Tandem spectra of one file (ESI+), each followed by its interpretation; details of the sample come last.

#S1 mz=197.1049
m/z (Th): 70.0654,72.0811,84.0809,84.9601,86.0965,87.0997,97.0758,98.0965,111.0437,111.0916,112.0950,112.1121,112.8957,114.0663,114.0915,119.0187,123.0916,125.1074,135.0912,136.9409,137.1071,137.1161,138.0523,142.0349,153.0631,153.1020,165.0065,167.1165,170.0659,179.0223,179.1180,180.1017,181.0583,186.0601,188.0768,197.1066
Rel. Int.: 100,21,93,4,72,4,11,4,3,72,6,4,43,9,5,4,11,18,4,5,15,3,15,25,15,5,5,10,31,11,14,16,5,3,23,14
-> Likely formula C8H18N2O ([M+K]+, ion C8H18KN2O+). This ion alone may not settle the call. Observed at 0.3 min.
Peak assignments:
- 197.1066 C8H18KN2O+ (precursor)
- 125.1074 C7H13N2+ loss of CH5KO
- 114.0915 C6H12NO+ loss of C2H6KN
- 112.1121 C7H14N+ loss of CH4KNO
- 111.0916 C6H11N2+ loss of C2H7KO
- 98.0965 C6H12N+ loss of C2H6KNO
- 97.0758 C5H9N2+ loss of C3H9KO
- 86.0965 C5H12N+ loss of C3H6KNO
- 84.0809 C5H10N+ loss of C3H8KNO
- 72.0811 C4H10N+ loss of C4H8KNO
- 70.0654 C4H8N+ loss of C4H10KNO

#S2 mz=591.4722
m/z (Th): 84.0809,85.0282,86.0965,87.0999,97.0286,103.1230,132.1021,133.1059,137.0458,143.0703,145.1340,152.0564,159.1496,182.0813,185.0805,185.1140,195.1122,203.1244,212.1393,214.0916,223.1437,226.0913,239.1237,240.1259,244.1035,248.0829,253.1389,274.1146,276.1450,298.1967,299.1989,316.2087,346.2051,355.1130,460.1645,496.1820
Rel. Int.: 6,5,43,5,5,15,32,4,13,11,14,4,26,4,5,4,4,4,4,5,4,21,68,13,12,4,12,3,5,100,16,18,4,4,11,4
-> Fragments with one fitting formula: 159.1496 C8H19N2O+, 145.1340 C7H17N2O+, 143.0703 C7H11O3+, 137.0458 C5H5N4O+, 132.1021 C6H14NO2+, 103.1230 C5H15N2+, 86.0965 C5H12N+, 84.0809 C5H10N+. Commonly read as 86.0965 (leucine or isoleucine immonium), though other structures fit. Observed at 0.4 min.

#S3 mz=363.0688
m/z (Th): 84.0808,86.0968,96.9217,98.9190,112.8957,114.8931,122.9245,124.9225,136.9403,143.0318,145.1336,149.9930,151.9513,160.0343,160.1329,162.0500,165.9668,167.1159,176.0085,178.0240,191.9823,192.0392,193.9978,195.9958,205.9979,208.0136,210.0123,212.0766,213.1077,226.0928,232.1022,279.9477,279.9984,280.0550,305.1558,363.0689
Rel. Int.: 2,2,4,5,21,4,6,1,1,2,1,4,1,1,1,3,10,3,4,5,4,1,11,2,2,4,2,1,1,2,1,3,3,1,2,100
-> Fragments with one fitting formula: 160.1329 C8H18NO2+, 86.0968 C5H12N+, 84.0808 C5H10N+. Observed at 0.3 min.

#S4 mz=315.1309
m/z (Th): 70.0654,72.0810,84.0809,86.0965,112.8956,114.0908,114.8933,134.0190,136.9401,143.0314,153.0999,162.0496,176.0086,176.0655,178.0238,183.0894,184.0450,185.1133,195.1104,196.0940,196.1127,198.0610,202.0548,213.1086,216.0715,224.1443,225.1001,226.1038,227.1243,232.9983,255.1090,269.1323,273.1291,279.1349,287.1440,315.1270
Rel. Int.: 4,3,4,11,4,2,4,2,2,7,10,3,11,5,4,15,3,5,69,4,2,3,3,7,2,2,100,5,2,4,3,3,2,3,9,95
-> Precursor loses C5H8O4 to 183.0894. Fragments with one fitting formula: 86.0965 C5H12N+. Observed at 0.3 min.

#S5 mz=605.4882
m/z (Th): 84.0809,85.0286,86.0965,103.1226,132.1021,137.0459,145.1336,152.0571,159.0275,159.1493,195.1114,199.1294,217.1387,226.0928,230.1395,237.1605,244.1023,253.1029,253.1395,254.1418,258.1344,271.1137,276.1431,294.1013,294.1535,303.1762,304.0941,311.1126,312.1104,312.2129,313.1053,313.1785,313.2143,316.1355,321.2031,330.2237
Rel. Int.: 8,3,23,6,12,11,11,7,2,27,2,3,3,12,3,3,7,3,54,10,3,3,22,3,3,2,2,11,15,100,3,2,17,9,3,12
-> Fragments with one fitting formula: 159.1493 C8H19N2O+, 145.1336 C7H17N2O+, 137.0459 C5H5N4O+, 132.1021 C6H14NO2+, 103.1226 C5H15N2+, 86.0965 C5H12N+, 84.0809 C5H10N+. Commonly read as 86.0965 (leucine or isoleucine immonium), though other structures fit. Observed at 0.4 min.

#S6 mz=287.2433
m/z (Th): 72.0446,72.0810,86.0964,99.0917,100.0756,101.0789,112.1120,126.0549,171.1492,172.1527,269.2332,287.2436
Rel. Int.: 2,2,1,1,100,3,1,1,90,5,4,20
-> [M+H]+ of C14H30N4O2, probably N1,N12-Diacetylspermine, CC(=O)NCCCNCCCCNCCCNC(C)=O. Observed at 0.3 min.
Chance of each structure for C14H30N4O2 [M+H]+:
- 0.73 N1,N12-Diacetylspermine, CC(=O)NCCCNCCCCNCCCNC(C)=O
- 0.27 none of these
Peak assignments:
- 287.2436 C14H31N4O2+ (precursor)
- 269.2332 C14H29N4O+ loss of H2O
- 171.1492 C9H19N2O+ loss of C5H12N2O
- 100.0756 C5H10NO+ loss of C9H21N3O

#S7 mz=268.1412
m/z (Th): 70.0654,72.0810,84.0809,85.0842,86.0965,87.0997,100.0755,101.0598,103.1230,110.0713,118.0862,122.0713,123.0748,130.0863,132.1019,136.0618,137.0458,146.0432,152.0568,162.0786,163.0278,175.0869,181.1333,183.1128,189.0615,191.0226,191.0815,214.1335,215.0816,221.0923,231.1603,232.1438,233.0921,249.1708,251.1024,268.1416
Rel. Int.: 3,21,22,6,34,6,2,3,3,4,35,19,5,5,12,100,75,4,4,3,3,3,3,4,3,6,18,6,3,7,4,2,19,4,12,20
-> Tentative composition C11H18N5O3+. This scan alone may not settle the call. Observed at 0.3 min.
Peak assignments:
- 268.1416 C11H18N5O3+ (precursor)
- 191.0815 C10H11N2O2+ loss of CH7N3O
- 152.0568 C5H6N5O+ loss of C6H12O2
- 137.0458 C5H5N4O+ loss of C6H13NO2
- 136.0618 C5H6N5+ loss of C6H12O3
- 132.1019 C6H14NO2+ loss of C5H4N4O
- 130.0863 C6H12NO2+ loss of C5H6N4O
- 122.0713 C6H8N3+ loss of C5H10N2O3
- 118.0862 C5H12NO2+ loss of C6H6N4O
- 86.0965 C5H12N+ loss of C6H6N4O3
- 84.0809 C5H10N+ loss of C6H8N4O3
- 72.0810 C4H10N+ loss of C7H8N4O3

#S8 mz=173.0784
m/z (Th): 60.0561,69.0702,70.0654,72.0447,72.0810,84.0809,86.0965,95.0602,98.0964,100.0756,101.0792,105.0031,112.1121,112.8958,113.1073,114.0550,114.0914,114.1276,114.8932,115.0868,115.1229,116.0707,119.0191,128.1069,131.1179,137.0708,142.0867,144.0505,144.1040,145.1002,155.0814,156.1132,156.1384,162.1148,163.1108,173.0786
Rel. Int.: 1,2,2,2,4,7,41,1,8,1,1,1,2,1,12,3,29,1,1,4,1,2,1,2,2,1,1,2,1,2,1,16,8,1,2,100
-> Fragments with one fitting formula: 115.0868 C5H11N2O+, 114.0550 C5H8NO2+, 70.0654 C4H8N+. Observed at 0.3 min.

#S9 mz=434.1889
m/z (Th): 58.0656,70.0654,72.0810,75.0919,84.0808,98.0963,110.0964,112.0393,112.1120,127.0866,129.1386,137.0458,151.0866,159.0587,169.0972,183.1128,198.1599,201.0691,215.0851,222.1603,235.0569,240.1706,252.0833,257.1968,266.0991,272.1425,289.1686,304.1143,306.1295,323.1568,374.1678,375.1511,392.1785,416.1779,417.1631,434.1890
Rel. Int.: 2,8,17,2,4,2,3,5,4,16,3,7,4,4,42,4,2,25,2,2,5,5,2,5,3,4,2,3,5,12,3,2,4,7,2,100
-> Likely formula C17H31N5O4S2 ([M+H]+, ion C17H32N5O4S2+). Likely class: Carboxylic acids and derivatives. Observed at 0.4 min.
Peak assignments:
- 434.1890 C17H32N5O4S2+ (precursor)
- 417.1631 C17H29N4O4S2+ loss of NH3
- 416.1779 C17H30N5O3S2+ loss of H2O
- 392.1785 C15H30N5O3S2+ loss of C2H2O
- 375.1511 C15H27N4O3S2+ loss of C2H5NO
- 374.1678 C15H28N5O2S2+ loss of C2H4O2
- 323.1568 C12H27N4O2S2+ loss of C5H5NO2
- 306.1295 C12H24N3O2S2+ loss of C5H8N2O2
- 304.1143 C12H22N3O2S2+ loss of C5H10N2O2
- 289.1686 C12H25N4O2S+ loss of C5H7NO2S
- 272.1425 C12H22N3O2S+ loss of C5H10N2O2S
- 266.0991 C9H20N3O2S2+ loss of C8H12N2O2
- 257.1968 C12H25N4O2+ loss of C5H7NO2S2
- 240.1706 C12H22N3O2+ loss of C5H10N2O2S2
- 222.1603 C12H20N3O+
- 198.1599 C10H20N3O+
- 183.1128 C9H15N2O2+
- 169.0972 C8H13N2O2+
- 159.0587 C6H11N2OS+
- 151.0866 C8H11N2O+
- 129.1386 C7H17N2+
- 127.0866 C6H11N2O+
- 112.1120 C7H14N+
- 112.0393 C5H6NO2+
- 110.0964 C7H12N+
- 98.0963 C6H12N+
- 84.0808 C5H10N+
- 75.0919 C3H11N2+
- 72.0810 C4H10N+
- 70.0654 C4H8N+
- 58.0656 C3H8N+

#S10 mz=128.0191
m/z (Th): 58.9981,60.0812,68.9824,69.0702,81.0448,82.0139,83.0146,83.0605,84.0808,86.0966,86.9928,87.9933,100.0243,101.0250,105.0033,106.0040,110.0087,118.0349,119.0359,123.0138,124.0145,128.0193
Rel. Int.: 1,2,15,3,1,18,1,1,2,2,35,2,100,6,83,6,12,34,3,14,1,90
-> Probably not a sample metabolite as such: magnesium adduct ion, MgC3H6NO3+. Observed at 0.2 min.

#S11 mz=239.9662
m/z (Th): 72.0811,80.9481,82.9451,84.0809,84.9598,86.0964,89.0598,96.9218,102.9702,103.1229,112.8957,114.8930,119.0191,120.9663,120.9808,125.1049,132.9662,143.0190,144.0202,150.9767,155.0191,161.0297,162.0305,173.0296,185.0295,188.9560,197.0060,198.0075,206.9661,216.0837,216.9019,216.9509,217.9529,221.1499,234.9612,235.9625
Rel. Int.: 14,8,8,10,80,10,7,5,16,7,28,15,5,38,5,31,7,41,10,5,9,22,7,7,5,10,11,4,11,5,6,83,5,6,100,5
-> Reads as inorganic or metal-containing ion. This scan alone may not settle the call. Observed at 0.2 min.

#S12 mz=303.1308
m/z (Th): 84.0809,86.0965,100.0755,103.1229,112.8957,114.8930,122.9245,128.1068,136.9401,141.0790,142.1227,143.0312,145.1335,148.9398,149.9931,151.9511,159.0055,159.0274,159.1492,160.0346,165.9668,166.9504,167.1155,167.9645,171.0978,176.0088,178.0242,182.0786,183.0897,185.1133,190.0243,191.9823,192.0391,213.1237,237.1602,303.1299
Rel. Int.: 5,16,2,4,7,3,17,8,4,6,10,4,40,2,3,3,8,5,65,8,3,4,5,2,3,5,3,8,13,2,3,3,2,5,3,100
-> Fragments with one fitting formula: 159.1492 C8H19N2O+, 145.1335 C7H17N2O+, 142.1227 C8H16NO+, 128.1068 C7H14NO+, 103.1229 C5H15N2+, 86.0965 C5H12N+, 84.0809 C5H10N+. Commonly read as 86.0965 (leucine or isoleucine immonium), though other structures fit. Observed at 0.3 min.

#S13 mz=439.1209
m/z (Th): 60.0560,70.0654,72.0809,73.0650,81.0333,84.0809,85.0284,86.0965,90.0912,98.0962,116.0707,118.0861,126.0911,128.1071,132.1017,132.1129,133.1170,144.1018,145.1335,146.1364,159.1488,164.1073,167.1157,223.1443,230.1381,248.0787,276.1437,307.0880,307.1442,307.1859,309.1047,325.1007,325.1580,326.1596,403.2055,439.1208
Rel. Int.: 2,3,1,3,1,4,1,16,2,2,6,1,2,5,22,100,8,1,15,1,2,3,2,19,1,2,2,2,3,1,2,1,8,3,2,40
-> Candidate ion formulas, none certain: C16H19N6O9+ (81% of fragment height). Fragments with one fitting formula: 145.1335 C7H17N2O+, 132.1129 C5H14N3O+, 132.1017 C6H14NO2+, 116.0707 C5H10NO2+, 86.0965 C5H12N+. Commonly read as 86.0965 (leucine or isoleucine immonium), though other structures fit. Observed at 0.3 min.

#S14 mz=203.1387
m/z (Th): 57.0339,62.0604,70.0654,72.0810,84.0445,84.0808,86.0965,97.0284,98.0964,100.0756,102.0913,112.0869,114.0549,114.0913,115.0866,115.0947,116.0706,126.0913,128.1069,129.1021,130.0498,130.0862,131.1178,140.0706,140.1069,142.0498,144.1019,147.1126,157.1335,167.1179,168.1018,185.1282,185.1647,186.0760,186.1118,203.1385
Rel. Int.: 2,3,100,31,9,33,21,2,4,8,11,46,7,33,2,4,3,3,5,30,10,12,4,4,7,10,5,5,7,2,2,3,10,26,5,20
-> Likely formula C9H18N2O3 ([M+H]+, ion C9H19N2O3+). Observed at 0.4 min.
Peak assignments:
- 203.1385 C9H19N2O3+ (precursor)
- 186.1118 C9H16NO3+ loss of NH3
- 157.1335 C8H17N2O+ loss of CH2O2
- 147.1126 C6H15N2O2+ loss of C3H4O
- 144.1019 C7H14NO2+ loss of C2H5NO
- 140.1069 C8H14NO+ loss of CH5NO2
- 140.0706 C7H10NO2+ loss of C2H9NO
- 131.1178 C6H15N2O+ loss of C3H4O2
- 130.0862 C6H12NO2+ loss of C3H7NO
- 130.0498 C5H8NO3+ loss of C4H11N
- 129.1021 C6H13N2O+ loss of C3H6O2
- 128.1069 C7H14NO+ loss of C2H5NO2
- 114.0913 C6H12NO+ loss of C3H7NO2
- 114.0549 C5H8NO2+ loss of C4H11NO
- 102.0913 C5H12NO+ loss of C4H7NO2
- 100.0756 C5H10NO+ loss of C4H9NO2
- 86.0965 C5H12N+ loss of C4H7NO3
- 84.0808 C5H10N+ loss of C4H9NO3
- 84.0445 C4H6NO+ loss of C5H13NO2
- 72.0810 C4H10N+ loss of C5H9NO3
- 70.0654 C4H8N+ loss of C5H11NO3

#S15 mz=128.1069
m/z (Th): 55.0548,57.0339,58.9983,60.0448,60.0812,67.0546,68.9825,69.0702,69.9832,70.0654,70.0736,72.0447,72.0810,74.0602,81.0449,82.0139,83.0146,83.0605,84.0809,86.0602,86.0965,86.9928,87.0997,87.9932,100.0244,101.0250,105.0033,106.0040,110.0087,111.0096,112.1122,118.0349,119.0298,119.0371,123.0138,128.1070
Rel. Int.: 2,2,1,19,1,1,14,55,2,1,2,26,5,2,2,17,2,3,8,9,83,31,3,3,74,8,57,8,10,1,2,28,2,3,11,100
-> Composition C7H14NO+; not identified further. This scan alone may not settle the call. Observed at 0.3 min.

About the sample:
Source: Homo sapiens
Mass spectrometer: Q Exactive
Study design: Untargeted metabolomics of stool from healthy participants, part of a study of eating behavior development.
Clinical group: healthy
Extract: ethanol-water (9:1)
Material: stool
Method: C18 RP-UHPLC, Q Exactive, positive mode
Project: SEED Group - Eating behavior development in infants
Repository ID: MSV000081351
